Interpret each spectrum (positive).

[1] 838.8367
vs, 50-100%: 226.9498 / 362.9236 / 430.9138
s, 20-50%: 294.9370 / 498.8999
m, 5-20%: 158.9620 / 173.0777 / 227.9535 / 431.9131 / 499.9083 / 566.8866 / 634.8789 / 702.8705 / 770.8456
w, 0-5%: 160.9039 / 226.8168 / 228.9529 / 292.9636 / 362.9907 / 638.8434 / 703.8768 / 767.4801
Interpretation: Probably not a sample metabolite as such: salt cluster ion, C9H8O17F12P2Na7+. Observed at 755 s.

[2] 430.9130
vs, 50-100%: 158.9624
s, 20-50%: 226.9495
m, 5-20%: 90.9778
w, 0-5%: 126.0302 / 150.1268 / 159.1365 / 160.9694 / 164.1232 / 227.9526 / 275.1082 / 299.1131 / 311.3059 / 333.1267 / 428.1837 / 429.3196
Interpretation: Reads as inorganic or metal-containing ion. Observed at 760 s.

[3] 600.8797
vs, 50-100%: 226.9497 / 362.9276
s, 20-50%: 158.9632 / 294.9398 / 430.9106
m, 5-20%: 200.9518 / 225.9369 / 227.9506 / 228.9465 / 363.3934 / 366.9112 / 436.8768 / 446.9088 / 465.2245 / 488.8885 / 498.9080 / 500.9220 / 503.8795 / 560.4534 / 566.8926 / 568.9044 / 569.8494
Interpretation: Reads as inorganic or metal-containing ion. Observed at 754 s.

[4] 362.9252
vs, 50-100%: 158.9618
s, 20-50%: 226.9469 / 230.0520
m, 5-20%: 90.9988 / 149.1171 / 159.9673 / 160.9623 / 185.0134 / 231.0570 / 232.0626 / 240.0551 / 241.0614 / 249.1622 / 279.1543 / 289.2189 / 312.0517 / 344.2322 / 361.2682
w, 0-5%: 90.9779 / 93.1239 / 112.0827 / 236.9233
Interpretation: Reads as inorganic or metal-containing ion. A better scan would help confirm this. Observed at 753 s.

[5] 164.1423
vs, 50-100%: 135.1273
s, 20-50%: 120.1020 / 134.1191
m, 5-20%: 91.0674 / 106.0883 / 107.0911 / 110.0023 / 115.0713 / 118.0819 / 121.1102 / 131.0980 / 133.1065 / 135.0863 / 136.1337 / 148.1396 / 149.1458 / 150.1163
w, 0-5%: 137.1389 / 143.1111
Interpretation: Best ion formula, uncertain: C11H18N+. A better scan would help confirm this. Some main peaks are unassigned, so the spectrum may be mixed. Observed at 786 s.

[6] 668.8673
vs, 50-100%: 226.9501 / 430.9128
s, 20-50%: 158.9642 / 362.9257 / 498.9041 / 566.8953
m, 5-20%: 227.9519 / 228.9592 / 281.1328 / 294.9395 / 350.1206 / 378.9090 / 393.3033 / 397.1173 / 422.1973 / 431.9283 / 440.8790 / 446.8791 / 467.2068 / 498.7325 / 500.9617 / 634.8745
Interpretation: Reads as inorganic or metal-containing ion. Observed at 756 s.

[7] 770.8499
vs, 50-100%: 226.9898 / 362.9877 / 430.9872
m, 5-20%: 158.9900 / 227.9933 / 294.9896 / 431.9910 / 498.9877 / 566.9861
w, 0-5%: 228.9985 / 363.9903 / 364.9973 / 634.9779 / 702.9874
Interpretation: Probably not a sample metabolite as such: salt cluster ion, C11H7O18F6Na10+. A better scan would help confirm this. Observed at 785 s.

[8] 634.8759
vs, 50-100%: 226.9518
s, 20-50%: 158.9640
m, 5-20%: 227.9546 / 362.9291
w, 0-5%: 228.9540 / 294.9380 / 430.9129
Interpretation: Reads as inorganic or metal-containing ion. Observed at 781 s.

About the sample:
Organism listed for the study: Scleractinia
Instrument: maXis
Preparation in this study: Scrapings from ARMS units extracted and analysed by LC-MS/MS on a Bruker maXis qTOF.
This injection: method: maXis qTOF LC-MS; material: ARMS unit scrapings; setting: coral reef with pH gradient, Papua New Guinea
Title: Papua New Guinea pH gradient ARMS
Accession: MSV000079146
